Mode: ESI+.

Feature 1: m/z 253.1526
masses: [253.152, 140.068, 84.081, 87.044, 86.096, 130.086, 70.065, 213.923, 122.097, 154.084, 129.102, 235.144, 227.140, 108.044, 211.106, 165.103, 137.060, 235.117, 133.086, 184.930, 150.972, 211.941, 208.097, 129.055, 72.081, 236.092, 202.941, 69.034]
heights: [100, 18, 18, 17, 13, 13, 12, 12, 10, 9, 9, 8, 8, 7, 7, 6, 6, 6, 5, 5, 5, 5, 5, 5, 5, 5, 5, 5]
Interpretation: Ion C11H22N2NaO3+, likely [M+Na]+ of C11H22N2O3; structure open. Likely class: Carboxylic acids and derivatives. A better scan would help confirm this. RT = 42 s.
Fragment ions: 69.034: C4H5O+; 70.065: C4H8N+; 72.081: C4H10N+; 84.081: C5H10N+; 86.096: C5H12N+; 87.044: C4H7O2+; 108.044: C6H6NO+; 122.097: C8H12N+; 129.055: C6H9O3+; 129.102: C6H13N2O+; 130.086: C6H12NO2+; 137.060: C8H9O2+; 140.068: C5H11NNaO2+; 154.084: C6H13NNaO2+ (loss of C5H9NO); 165.103: C9H13N2O+ (loss of C2H9NaO2); 211.106: C8H16N2NaO3+ (loss of C3H6); 253.152: C11H22N2NaO3+ (precursor)

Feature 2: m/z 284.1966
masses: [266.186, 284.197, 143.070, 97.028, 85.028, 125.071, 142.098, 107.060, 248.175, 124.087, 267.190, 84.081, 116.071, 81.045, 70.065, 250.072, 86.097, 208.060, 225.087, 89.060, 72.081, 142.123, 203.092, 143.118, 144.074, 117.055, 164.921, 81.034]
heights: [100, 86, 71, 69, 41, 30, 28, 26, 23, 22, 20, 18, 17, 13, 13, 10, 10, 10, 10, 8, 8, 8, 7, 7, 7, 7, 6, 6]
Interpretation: Ion C14H26N3O3+, likely [M+H]+ of C14H25N3O3; structure open. A better scan would help confirm this. RT = 42 s.
Fragment ions: 70.065: C4H8N+; 72.081: C4H10N+; 81.034: C5H5O+; 81.045: C4H5N2+; 84.081: C5H10N+; 85.028: C4H5O2+; 86.097: C5H12N+; 97.028: C5H5O2+; 107.060: C6H7N2+; 116.071: C5H10NO2+; 117.055: C5H9O3+; 124.087: C6H10N3+; 125.071: C6H9N2O+; 142.098: C6H12N3O+; 142.123: C8H16NO+; 143.070: C7H11O3+; 143.118: C7H15N2O+; 248.175: C14H22N3O+ (loss of 2 H2O); 266.186: C14H24N3O2+ (loss of H2O); 284.197: C14H26N3O3+ (precursor)

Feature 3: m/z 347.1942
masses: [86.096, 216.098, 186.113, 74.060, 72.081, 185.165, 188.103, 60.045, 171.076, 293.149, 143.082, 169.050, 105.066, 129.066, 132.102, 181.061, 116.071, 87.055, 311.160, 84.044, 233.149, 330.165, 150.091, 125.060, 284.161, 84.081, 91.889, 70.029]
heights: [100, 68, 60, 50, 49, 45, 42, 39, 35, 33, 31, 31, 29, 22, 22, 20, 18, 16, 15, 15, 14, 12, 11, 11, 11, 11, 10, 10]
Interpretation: Low-mass fragments fit 171.076 C7H11N2O3+, 169.050 C8H9O4+, 150.091 C9H12NO+, 143.082 C6H11N2O2+, 132.102 C6H14NO2+, 129.066 C5H9N2O2+, 125.060 C7H9O2+, 116.071 C5H10NO2+, 105.066 C3H9N2O2+, 87.055 C3H7N2O+, 86.096 C5H12N+, 84.081 C5H10N+, 84.044 C4H6NO+, 74.060 C3H8NO+, 72.081 C4H10N+, 70.029 C3H4NO+, 60.045 C2H6NO+. Possible markers: 86.096 (leucine or isoleucine immonium). RT = 42 s
